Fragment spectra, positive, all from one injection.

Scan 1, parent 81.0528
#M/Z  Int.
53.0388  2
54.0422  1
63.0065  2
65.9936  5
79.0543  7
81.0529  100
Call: Tentative composition C5H6N+. The selected precursor is its M+1 isotope peak. tR 654 s.

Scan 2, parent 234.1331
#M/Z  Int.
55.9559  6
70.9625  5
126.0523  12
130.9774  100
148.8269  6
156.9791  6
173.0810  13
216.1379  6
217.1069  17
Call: Tentative composition C10H20NO5+. Another ion of the same compound would help confirm this. tR 654 s.

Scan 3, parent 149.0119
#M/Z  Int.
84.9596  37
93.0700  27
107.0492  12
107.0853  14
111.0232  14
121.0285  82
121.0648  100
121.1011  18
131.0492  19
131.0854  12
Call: Unassigned. tR 654 s.

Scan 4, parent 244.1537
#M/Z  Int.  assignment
77.0602  8  C3H9O2+
79.0154  8
89.0596  41  C4H9O2+
121.0648  100  C8H9O+
133.0860  14  C6H13O3+
140.9245  8
165.0911  46  C10H13O2+ loss of C2H9NO2
195.9674  10
227.0268  7
227.1284  12  C12H19O4+ loss of NH3
Call: Tentatively 2-[2-(2-phenoxyethoxy)ethoxy]ethanol, OCCOCCOCCOc1ccccc1 (C12H18O4, [M+NH4]+). tR 655 s.
Ranked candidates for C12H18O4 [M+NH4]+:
  2-[2-(2-phenoxyethoxy)ethoxy]ethanol, OCCOCCOCCOc1ccccc1 62%
  none of these 38%

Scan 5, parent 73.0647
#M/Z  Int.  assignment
53.0024  4
53.0388  4
55.0544  100  C4H7+ loss of H2O
58.0415  3
73.0648  73  precursor
Call: C4H9O+; most likely C4H8O as [M+H]+. No structure assigned. tR 655 s.
Ranked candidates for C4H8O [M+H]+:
  Butanone, CCC(C)=O 47%
  2-methylpropanal, CC(C)C=O 11%
  none of these 42%

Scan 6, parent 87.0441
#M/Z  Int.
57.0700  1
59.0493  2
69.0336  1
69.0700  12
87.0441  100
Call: Tentative composition C4H7O2+. Possibly formed in the source. tR 656 s.

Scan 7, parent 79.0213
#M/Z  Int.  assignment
61.0108  19  C2H5S+ loss of H2O
62.0186  5
62.9901  2
63.9979  52
79.0212  100  precursor
Call: [M+H]+ of C2H6OS: Dimethyl sulfoxide, C[S+](C)[O-]. tR 657 s.
Ranked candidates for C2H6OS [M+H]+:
  Dimethyl sulfoxide, C[S+](C)[O-] 90%
  none of these 10%

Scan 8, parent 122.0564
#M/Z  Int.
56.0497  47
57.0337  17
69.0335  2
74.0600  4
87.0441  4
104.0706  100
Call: Low-mass fragments fit 57.0337 C3H5O+, 56.0497 C3H6N+. tR 658 s.

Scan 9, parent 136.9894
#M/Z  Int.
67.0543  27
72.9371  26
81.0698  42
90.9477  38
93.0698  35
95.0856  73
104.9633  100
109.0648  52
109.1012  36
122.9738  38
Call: Likely iron adduct ion: FeC2H9O3+. tR 659 s.

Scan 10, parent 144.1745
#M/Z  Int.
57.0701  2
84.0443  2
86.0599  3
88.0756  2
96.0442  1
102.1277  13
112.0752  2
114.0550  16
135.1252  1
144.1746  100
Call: The ion is C9H22N+. tR 659 s.

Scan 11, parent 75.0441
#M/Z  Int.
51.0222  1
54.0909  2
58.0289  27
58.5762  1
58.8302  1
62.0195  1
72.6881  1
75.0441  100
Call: C3H7O2+; most likely C3H6O2 as [M+H]+. No structure assigned. tR 662 s.

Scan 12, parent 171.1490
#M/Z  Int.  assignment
57.0701  6  C4H9+
72.0444  17  C3H6NO+ loss of C6H13N
73.0284  4
83.0856  5  C6H11+ loss of C3H8N2O
89.0709  40  C3H9N2O+ loss of C6H10
107.0854  3  C8H11+ loss of CH8N2O
125.0962  5  C8H13O+ loss of CH6N2
153.0909  7
157.0178  44
171.1492  100  precursor
Call: Tentative composition C9H19N2O+. tR 663 s.

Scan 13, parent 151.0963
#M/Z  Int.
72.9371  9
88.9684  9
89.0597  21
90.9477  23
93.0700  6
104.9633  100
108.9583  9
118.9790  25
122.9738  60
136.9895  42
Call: C6H15O4+; most likely C6H14O4 as [M+H]+. No structure assigned. Much of the strong signal is not assigned to this ion. tR 664 s.

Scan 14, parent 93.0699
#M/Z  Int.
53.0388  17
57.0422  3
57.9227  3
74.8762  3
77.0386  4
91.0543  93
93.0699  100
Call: The ion is C7H9+. tR 665 s.

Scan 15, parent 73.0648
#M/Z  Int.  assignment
53.0023  4
53.0387  3
55.0544  100  C4H7+ loss of H2O
58.0415  3
73.0648  72  precursor
Call: C4H9O+; most likely C4H8O as [M+H]+. No structure assigned. tR 665 s.
Ranked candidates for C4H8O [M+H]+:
  Butanone, CCC(C)=O 47%
  2-methylpropanal, CC(C)C=O 11%
  none of these 42%

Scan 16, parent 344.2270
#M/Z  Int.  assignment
87.0440  3
89.0597  100  C4H9O2+ from *CCOCCO
133.0858  72  C6H13O3+ from *CCOCCOCCO
177.1119  16  C8H17O4+ from *CCOCCOCCOCCO
239.1488  2
327.2010  7  C14H31O8+ loss of NH3
Call: Likely heptaethylene glycol, OCCOCCOCCOCCOCCOCCOCCO (C14H30O8, [M+NH4]+). tR 666 s.
Ranked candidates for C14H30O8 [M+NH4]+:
  heptaethylene glycol, OCCOCCOCCOCCOCCOCCOCCO 80%
  none of these 20%

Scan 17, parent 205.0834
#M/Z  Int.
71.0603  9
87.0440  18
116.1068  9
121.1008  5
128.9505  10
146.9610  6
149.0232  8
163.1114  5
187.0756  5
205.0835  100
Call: The ion is C10H14NaO3+. Another ion of the same compound would help confirm this. tR 667 s.

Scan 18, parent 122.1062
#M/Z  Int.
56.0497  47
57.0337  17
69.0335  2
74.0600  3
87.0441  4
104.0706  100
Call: No confident match or formula. tR 668 s.

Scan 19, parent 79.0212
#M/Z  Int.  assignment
61.0108  20  C2H5S+ loss of H2O
62.0186  5
62.9900  2  CH3OS+ loss of CH4
63.9978  55
79.0212  100  precursor
Call: [M+H]+ of C2H6OS: Dimethyl sulfoxide, C[S+](C)[O-]. tR 668 s.
Ranked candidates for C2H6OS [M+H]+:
  Dimethyl sulfoxide, C[S+](C)[O-] 90%
  none of these 10%

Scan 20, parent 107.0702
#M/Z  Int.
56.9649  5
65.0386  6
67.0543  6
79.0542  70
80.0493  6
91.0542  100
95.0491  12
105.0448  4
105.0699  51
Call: The ion is C4H11O3+. This scan alone may not settle the call. tR 670 s.

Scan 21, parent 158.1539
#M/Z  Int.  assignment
53.0387  1  C4H5+
57.0700  2  C4H9+
84.9596  3
88.0756  2  C4H10NO+ loss of C5H10
95.0492  4
95.0855  2  C7H11+ loss of C2H9NO
102.0913  15  C5H12NO+ loss of C4H8
128.0704  8
141.0005  5
158.1539  100  precursor
Call: C9H20NO+; most likely C9H19NO as [M+H]+. No structure assigned. This scan alone may not settle the call. tR 671 s.

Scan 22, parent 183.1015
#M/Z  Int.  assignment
89.0597  26  C4H9O2+ loss of C6H6O
93.0699  26  C7H9+ loss of C3H6O3
95.0491  15  C6H7O+ loss of C4H8O2
98.9842  52
105.0333  12  C7H5O+ loss of C3H10O2
121.0648  100  C8H9O+ loss of C2H6O2
127.0154  43
155.0468  19
165.0909  14  C10H13O2+ loss of H2O
183.1007  24  precursor
Call: C10H15O3+; most likely C10H14O3 as [M+H]+. No structure assigned. tR 673 s.
Ranked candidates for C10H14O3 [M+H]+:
  2-(2-phenoxyethoxy)ethanol, OCCOCCOc1ccccc1 22%
  none of these 78%

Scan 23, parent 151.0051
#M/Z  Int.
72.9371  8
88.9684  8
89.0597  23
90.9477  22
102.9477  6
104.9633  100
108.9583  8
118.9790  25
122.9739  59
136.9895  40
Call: Reads as inorganic or metal-containing ion. tR 673 s.

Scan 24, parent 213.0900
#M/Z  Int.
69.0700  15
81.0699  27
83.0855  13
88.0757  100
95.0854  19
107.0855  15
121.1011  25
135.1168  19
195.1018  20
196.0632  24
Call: Tentative formulas, best first: C6H17N2O4S+, score 0.08. Neutral losses: NH3 to 196.0632. Low-mass fragments fit 135.1168 C10H15+, 121.1011 C9H13+, 107.0855 C8H11+, 95.0854 C7H11+, 88.0757 C4H10NO+, 83.0855 C6H11+, 81.0699 C6H9+, 69.0700 C5H9+. tR 674 s.

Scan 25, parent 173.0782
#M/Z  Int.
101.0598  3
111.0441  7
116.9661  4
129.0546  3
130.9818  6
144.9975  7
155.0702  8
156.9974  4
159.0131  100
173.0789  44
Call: Tentative composition C6H14NaO4+. Another ion of the same compound would help confirm this. Much of the strong signal is not assigned to this ion. tR 674 s.

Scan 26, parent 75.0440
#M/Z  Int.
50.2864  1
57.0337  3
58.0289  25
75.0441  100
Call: C3H7O2+; most likely C3H6O2 as [M+H]+. No structure assigned. tR 675 s.

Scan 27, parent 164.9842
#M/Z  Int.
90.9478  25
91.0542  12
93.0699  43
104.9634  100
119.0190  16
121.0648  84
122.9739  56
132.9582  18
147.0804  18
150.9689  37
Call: Likely iron adduct ion: FeC3H9O4+. tR 675 s.

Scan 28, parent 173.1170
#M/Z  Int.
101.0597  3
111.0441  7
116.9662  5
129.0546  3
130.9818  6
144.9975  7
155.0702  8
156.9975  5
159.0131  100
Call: Tentative composition C9H17O3+. The call may need more than this one scan. Much of the strong signal is not assigned to this ion. tR 676 s.

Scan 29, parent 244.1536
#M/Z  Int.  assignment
79.0153  8
89.0597  53  C4H9O2+
121.0648  100  C8H9O+
133.0856  9  C6H13O3+
139.0755  10  C8H11O2+
140.9250  7
165.0911  51  C10H13O2+ loss of C2H9NO2
195.9670  9
212.0593  8
227.1272  10  C12H19O4+ loss of NH3
Call: Tentatively 2-[2-(2-phenoxyethoxy)ethoxy]ethanol, OCCOCCOCCOc1ccccc1 (C12H18O4, [M+NH4]+). tR 676 s.
Ranked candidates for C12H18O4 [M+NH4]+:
  2-[2-(2-phenoxyethoxy)ethoxy]ethanol, OCCOCCOCCOc1ccccc1 63%
  none of these 37%

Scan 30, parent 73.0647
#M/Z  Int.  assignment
53.0024  2
53.0388  4
55.0544  100  C4H7+ loss of H2O
58.0414  3
73.0648  62  precursor
Call: C4H9O+; most likely C4H8O as [M+H]+. No structure assigned. tR 676 s.
Ranked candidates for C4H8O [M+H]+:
  Butanone, CCC(C)=O 47%
  2-methylpropanal, CC(C)C=O 11%
  none of these 42%

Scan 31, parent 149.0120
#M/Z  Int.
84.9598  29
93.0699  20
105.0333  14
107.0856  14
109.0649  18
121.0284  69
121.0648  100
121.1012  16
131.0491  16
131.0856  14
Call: Unknown. tR 677 s.

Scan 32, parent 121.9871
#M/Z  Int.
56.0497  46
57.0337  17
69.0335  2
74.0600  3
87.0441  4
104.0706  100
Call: Not annotated. tR 677 s.

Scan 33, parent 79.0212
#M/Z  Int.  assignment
61.0108  19  C2H5S+ loss of H2O
62.0186  4
62.9900  2
63.9978  53
79.0212  100  precursor
Call: [M+H]+ of C2H6OS: Dimethyl sulfoxide, C[S+](C)[O-]. tR 679 s.
Ranked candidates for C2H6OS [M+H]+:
  Dimethyl sulfoxide, C[S+](C)[O-] 90%
  none of these 10%

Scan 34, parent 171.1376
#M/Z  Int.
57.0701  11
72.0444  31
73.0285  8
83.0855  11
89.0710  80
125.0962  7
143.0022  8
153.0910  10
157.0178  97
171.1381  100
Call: C10H19O2+; most likely C10H18O2 as [M+H]+. No structure assigned. tR 681 s.

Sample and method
Instrument: Q Exactive HF
Preparation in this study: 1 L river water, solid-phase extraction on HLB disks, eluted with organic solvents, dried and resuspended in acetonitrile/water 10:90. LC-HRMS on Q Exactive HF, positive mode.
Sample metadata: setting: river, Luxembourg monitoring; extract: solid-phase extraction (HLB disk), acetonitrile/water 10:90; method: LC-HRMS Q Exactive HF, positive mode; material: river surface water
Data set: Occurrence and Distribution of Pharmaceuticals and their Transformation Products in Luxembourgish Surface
